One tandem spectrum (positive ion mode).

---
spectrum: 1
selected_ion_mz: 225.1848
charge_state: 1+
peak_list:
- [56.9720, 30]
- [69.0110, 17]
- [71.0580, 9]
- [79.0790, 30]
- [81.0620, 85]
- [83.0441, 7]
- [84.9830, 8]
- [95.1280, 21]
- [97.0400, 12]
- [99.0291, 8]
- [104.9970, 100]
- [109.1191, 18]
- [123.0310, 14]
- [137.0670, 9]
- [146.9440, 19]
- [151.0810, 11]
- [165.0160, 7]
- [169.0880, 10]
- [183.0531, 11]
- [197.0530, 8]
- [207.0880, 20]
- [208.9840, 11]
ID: Best ion formula, uncertain: C14H25O2+. Eluted at 822 s.

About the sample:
Species: Homo sapiens
Mass spectrometer: Orbitrap Eclipse
Preparation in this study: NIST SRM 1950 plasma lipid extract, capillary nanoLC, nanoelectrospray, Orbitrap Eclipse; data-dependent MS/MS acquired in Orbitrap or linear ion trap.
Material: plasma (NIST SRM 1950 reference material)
Method: MS/MS in quadrupole linear ion trap
Title: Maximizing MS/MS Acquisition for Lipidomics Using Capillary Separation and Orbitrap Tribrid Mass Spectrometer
